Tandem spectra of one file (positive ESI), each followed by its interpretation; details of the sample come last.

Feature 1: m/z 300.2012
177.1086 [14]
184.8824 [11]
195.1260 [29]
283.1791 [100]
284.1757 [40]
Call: Composition C12H30NO7+; not identified further. A better scan would help confirm this. tR 9.2 min.

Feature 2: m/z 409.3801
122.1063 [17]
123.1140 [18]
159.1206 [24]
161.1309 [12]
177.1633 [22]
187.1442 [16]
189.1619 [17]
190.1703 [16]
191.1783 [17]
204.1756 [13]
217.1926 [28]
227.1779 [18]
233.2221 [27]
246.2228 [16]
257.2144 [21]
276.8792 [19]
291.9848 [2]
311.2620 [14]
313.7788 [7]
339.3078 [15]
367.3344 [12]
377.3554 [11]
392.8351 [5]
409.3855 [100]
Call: Neutral losses: CH4O to 377.3554, C3H6 to 367.3344. No formula scored well. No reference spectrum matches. tR 9.1 min.

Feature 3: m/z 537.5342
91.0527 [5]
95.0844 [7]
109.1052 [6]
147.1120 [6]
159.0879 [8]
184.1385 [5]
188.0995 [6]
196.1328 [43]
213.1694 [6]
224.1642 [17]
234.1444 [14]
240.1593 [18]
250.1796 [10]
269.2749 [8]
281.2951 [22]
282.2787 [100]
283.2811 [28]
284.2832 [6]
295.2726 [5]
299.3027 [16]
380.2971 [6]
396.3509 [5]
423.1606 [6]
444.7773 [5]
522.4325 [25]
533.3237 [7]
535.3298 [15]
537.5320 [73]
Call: [M+H]+ of C34H68N2O2; a weak lead is N-[2-(hexadecanoylamino)ethyl]hexadecanamide, CCCCCCCCCCCCCCCC(=O)NCCNC(=O)CCCCCCCCCCCCCCC or something close to it. Class: Fatty Acyls. A better scan would help confirm this. (p = 0.59). tR 8.9 min.
Possible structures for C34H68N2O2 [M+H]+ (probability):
N-[2-(hexadecanoylamino)ethyl]hexadecanamide, CCCCCCCCCCCCCCCC(=O)NCCNC(=O)CCCCCCCCCCCCCCC 0.59
none of these 0.41
Peaks:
91.0527 C7H7+
95.0844 C7H11+
147.1120 C6H15N2O2+
196.1328 C11H18NO2+
224.1642 C13H22NO2+
281.2951 C18H37N2+
282.2787 C18H36NO+
295.2726 C18H35N2O+
299.3027 C18H39N2O+
537.5320 precursor

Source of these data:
Sample origin: Homo sapiens
MS platform: maXis
Preparation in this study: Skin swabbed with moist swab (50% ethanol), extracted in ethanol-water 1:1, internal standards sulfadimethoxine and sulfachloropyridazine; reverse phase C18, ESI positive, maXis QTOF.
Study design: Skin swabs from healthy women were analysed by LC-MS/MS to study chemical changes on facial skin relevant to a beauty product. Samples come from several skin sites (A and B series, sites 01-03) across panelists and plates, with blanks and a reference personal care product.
Extract: ethanol-water 1:1
Clinical group: healthy
Method: C18 reverse phase, ESI positive, maXis
Material: facial skin swab
Study: Shiseido skin samples
